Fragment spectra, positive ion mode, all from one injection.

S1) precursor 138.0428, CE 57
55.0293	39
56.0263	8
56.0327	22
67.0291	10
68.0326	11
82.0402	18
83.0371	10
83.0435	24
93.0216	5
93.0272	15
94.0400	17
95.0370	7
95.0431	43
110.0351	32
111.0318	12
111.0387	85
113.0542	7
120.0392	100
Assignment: Fragments with one fitting formula: 110.0351 C4H4N3O+, 94.0400 C4H4N3+, 82.0402 C3H4N3+, 67.0291 C3H3N2+, 55.0293 C2H3N2+. The spectrum may be mixed. Retention time: 4.8 min.

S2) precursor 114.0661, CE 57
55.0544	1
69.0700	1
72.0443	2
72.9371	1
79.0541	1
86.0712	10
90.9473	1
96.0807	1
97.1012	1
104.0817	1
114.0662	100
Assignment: [M+H]+ of C4H7N3O; a weak lead is Creatinine, CN1CC(=O)NC1=N or something close to it. Class: Carboxylic acids and derivatives. (p = 0.52). Retention time: 4.8 min.
Peak assignments: 114.0662: C4H8N3O+ precursor | 86.0712: C3H8N3+ loss of CO | 72.0443: C3H6NO+ loss of CH2N2
Ranked candidates: Creatinine, CN1CC(=O)NC1=N as [M+H]+, p=26% | Creatine, CN(CC(=O)O)C(=N)N as [M+H-H2O]+, p=7% | none of these, p=67%

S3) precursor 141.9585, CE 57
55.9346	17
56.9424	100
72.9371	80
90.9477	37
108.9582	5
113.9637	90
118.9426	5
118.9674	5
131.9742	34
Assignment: Reads as inorganic or metal-containing ion. (p = 0.80). Retention time: 4.8 min.

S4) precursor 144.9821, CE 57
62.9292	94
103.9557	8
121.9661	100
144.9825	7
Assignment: Reads as inorganic or metal-containing ion. (p = 0.80). Retention time: 4.8 min.

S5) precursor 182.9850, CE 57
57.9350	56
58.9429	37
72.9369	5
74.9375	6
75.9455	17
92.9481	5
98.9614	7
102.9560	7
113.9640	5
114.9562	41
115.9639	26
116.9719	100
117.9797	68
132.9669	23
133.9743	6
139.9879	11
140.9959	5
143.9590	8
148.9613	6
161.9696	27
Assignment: Reads as inorganic or metal-containing ion. (p = 0.80). Retention time: 4.9 min.

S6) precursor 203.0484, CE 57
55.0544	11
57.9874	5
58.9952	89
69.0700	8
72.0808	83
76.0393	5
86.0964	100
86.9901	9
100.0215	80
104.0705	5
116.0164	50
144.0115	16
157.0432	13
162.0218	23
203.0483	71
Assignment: The ion is C7H11N2O3S+. (p = 0.95) The spectrum may be mixed. Retention time: 4.9 min.
Peak assignments: 203.0483: C7H11N2O3S+ precursor | 162.0218: C5H8NO3S+ loss of C2H3N | 157.0432: C6H9N2OS+ loss of CH2O2 | 144.0115: C5H6NO2S+ loss of C2H5NO | 116.0164: C4H6NOS+ loss of C3H5NO2 | 104.0705: C4H10NO2+ loss of C3HNOS | 100.0215: C4H6NS+ loss of C3H5NO3 | 86.9901: C3H3OS+ loss of C4H8N2O2 | 76.0393: C2H6NO2+ loss of C5H5NOS | 72.0808: C4H10N+ loss of C3HNO3S | 69.0700: C5H9+ loss of C2H2N2O3S | 58.9952: C2H3S+ loss of C5H8N2O3 | 55.0544: C4H7+ loss of C3H4N2O3S
Ranked candidates for C7H10N2O3S [M+H]+: CC1=NC(C(=O)NCC(=O)O)CS1 (in silico), p=18% | none of these, p=82%

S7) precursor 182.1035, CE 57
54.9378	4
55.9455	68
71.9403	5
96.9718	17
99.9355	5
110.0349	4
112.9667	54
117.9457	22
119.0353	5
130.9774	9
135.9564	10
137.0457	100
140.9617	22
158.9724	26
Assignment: Precursor loses C2H7N to 137.0457. Fragments with one fitting formula: 137.0457 C5H5N4O+. Retention time: 4.9 min.

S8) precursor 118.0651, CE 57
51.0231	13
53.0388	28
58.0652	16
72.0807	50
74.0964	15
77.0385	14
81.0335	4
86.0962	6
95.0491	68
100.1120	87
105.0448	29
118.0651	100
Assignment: The ion is C8H8N+. The spectrum may be mixed. Retention time: 4.9 min.

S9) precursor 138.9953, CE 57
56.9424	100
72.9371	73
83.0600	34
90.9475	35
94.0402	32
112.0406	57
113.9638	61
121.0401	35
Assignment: Reads as inorganic or metal-containing ion. (p = 0.80). Retention time: 4.9 min.

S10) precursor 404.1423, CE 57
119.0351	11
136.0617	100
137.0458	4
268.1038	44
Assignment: Candidate ion formulas, none certain: C15H18N9O5+ (score 0.78, explains 96%). The first would be C15H17N9O5 as [M+H]+. If C15H18N9O5+: fragments: 268.1038 C10H14N5O4+, 137.0458 C5H5N4O+, 136.0617 C5H6N5+, 119.0351 C5H3N4+. Retention time: 4.9 min.

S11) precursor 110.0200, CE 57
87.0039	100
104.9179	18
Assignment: Probably not a sample metabolite as such: magnesium adduct ion, MgC2H4N3O+. This scan alone may not settle the call. (p = 0.90). Retention time: 4.9 min.

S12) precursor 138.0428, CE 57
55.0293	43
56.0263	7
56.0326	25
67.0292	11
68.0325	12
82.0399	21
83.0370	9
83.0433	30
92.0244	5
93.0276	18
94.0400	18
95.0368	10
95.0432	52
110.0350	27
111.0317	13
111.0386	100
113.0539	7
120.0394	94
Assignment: Fragments with one fitting formula: 110.0350 C4H4N3O+, 94.0400 C4H4N3+, 92.0244 C4H2N3+, 82.0399 C3H4N3+, 67.0292 C3H3N2+, 55.0293 C2H3N2+. The spectrum may be mixed. Retention time: 4.9 min.

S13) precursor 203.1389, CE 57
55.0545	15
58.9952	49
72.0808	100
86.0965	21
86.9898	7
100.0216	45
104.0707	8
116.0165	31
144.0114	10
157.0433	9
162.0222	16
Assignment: Ion C9H19N2O3+, likely [M+H]+ of C9H18N2O3; structure open. The spectrum may be mixed. Retention time: 4.9 min.

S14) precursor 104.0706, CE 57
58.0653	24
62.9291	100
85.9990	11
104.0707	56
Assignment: The ion is C4H10NO2+. This scan alone may not settle the call. Much of the strong signal is not assigned to this ion. Retention time: 4.9 min.

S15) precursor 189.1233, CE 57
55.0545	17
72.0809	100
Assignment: [M+H]+ of C8H16N2O3; a weak lead is Val-L-Ala, CC(NC(=O)C(N)C(C)C)C(=O)O or something close to it. (p = 0.59). Retention time: 4.9 min.
Peak assignments: 72.0809: C4H10N+ loss of C4H7NO3 | 55.0545: C4H7+ loss of C4H10N2O3
Ranked candidates for C8H16N2O3 [M+H]+: Val-L-Ala, CC(NC(=O)C(N)C(C)C)C(=O)O, p=59% | none of these, p=41%

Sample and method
Species: Homo sapiens; Rickettsia parkeri
Acquired on: Thermo Q Exactive HF hybrid Orbitrap
Strain: A549
Material: A549 cells
Treatment: Rickettsia parkeri infection
Time: 4 days
Sample metadata: genotype: Rickettsia parkeri & human
Study: Evolutionary genomics identifies host-directed therapeutics to treat intracellular bacterial infections
